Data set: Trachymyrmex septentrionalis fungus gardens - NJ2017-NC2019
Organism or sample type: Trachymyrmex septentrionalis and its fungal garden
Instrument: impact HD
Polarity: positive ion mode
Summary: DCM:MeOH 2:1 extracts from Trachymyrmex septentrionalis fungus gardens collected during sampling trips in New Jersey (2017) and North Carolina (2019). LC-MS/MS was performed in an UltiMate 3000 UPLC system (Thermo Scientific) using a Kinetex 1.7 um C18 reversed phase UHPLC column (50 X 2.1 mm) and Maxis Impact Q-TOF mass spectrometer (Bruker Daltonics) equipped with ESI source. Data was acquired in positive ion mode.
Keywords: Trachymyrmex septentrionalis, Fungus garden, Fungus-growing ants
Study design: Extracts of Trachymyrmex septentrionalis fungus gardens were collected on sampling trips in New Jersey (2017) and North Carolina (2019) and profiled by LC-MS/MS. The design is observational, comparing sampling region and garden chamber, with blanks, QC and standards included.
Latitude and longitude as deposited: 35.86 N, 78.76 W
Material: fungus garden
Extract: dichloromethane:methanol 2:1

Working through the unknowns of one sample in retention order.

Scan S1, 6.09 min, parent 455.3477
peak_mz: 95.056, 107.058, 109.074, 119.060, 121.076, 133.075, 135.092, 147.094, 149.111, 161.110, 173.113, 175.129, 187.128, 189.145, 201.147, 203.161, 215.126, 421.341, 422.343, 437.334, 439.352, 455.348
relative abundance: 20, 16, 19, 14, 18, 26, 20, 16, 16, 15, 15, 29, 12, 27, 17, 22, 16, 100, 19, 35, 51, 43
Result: Low-mass fragments fit 121.076 C7H9N2+. Formula: undetermined. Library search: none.

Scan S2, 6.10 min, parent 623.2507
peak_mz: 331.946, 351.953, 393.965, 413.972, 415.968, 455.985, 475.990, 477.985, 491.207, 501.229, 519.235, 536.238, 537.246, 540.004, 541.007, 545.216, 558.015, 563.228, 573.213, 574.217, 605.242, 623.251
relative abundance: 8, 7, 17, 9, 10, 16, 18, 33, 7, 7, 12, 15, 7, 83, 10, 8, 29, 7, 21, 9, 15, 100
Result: Tentative composition C35H35N4O7+. A better scan would help confirm this.

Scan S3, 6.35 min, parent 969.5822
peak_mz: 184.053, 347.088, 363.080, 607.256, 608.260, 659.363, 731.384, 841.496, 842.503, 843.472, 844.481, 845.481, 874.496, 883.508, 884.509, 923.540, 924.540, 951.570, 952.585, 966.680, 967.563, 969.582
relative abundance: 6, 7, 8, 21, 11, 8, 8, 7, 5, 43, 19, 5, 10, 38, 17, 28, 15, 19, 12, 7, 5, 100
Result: Neutral losses: H2O to 951.570, C2H6O to 923.540. Formula: undetermined. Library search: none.
